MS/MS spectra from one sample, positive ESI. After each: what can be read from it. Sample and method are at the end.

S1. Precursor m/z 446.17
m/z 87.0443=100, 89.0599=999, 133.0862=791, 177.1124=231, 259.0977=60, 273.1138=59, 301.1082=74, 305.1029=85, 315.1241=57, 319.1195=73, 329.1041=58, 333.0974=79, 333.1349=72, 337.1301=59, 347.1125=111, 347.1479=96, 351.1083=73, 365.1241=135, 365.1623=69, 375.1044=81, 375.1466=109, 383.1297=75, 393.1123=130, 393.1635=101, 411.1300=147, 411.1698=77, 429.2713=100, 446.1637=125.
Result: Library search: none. Formula: undetermined. Fragments with one fitting formula: 133.0862 C6H13O3+, 89.0599 C4H9O2+, 87.0443 C4H7O2+. Commonly read as 133.0862 (polyethylene glycol unit), 89.0599 (polyethylene glycol unit), though other structures fit. RT 4.3 min.

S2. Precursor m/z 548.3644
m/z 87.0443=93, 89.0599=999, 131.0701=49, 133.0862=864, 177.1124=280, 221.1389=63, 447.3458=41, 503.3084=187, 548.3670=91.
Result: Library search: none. Formula: undetermined. Fragments with one fitting formula: 133.0862 C6H13O3+, 89.0599 C4H9O2+, 87.0443 C4H7O2+. Commonly read as 133.0862 (polyethylene glycol unit), 89.0599 (polyethylene glycol unit), though other structures fit. RT 4.3 min.

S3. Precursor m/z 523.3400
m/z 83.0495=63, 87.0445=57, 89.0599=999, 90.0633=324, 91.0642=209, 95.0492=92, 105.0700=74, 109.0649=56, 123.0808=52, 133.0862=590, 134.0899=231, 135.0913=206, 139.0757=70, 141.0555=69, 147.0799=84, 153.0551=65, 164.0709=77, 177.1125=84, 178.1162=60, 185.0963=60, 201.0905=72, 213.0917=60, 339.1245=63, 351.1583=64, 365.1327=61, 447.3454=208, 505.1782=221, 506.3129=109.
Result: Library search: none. Formula: undetermined. Fragments with one fitting formula: 153.0551 C8H9O3+, 139.0757 C8H11O2+, 133.0862 C6H13O3+, 123.0808 C8H11O+, 109.0649 C7H9O+, 105.0700 C8H9+, 95.0492 C6H7O+, 89.0599 C4H9O2+, 87.0445 C4H7O2+, 83.0495 C5H7O+. Commonly read as 133.0862 (polyethylene glycol unit), 89.0599 (polyethylene glycol unit), though other structures fit. RT 4.3 min.

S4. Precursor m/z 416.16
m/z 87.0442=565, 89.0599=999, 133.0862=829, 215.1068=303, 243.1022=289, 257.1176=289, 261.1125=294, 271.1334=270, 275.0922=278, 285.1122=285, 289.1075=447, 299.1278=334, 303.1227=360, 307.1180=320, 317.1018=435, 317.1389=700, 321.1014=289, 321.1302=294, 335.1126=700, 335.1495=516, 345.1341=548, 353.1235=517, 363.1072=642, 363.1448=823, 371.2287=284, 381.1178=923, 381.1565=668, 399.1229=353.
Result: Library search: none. Formula: undetermined. Fragments with one fitting formula: 133.0862 C6H13O3+, 89.0599 C4H9O2+, 87.0442 C4H7O2+. Commonly read as 133.0862 (polyethylene glycol unit), 89.0599 (polyethylene glycol unit), though other structures fit. RT 4.3 min.

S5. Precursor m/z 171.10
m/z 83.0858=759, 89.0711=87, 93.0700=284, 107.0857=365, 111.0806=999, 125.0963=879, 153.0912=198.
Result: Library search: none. Formula: undetermined. Fragments with one fitting formula: 153.0912 C9H13O2+, 125.0963 C8H13O+, 111.0806 C7H11O+, 107.0857 C8H11+, 93.0700 C7H9+, 83.0858 C6H11+. RT 4.3 min.

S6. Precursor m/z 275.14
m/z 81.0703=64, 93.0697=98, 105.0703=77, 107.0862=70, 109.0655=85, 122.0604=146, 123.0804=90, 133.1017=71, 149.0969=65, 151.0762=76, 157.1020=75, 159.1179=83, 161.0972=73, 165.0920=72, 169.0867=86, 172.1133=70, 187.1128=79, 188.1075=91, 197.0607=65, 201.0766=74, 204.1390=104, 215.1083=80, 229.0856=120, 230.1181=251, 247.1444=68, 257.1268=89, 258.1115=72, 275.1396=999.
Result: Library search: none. Formula: undetermined. Fragments with one fitting formula: 169.0867 C9H13O3+, 133.1017 C10H13+, 123.0804 C8H11O+, 122.0604 C7H8NO+, 109.0655 C7H9O+, 107.0862 C8H11+, 105.0703 C8H9+, 93.0697 C7H9+, 81.0703 C6H9+. RT 4.3 min.

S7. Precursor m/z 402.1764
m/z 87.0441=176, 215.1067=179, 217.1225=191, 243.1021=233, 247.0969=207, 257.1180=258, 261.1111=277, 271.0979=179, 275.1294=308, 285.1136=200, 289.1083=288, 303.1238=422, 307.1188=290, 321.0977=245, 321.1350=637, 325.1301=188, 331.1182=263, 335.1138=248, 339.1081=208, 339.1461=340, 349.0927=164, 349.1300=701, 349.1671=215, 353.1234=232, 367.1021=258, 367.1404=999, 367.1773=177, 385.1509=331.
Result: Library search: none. Formula: undetermined. Fragments with one fitting formula: 87.0441 C4H7O2+. RT 4.3 min.

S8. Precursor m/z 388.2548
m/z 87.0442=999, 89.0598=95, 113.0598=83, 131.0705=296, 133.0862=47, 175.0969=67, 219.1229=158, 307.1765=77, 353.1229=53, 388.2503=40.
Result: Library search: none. Formula: undetermined. Fragments with one fitting formula: 131.0705 C6H11O3+, 113.0598 C6H9O2+, 89.0598 C4H9O2+, 87.0442 C4H7O2+. RT 4.3 min.

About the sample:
Source given for the study: environmental samples
MS platform: Q Exactive
Study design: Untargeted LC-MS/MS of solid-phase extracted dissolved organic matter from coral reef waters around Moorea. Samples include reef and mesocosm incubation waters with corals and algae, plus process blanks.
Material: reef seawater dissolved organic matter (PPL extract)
Extract: solid-phase extraction (PPL)
Setting: coral reef, Moorea
Title: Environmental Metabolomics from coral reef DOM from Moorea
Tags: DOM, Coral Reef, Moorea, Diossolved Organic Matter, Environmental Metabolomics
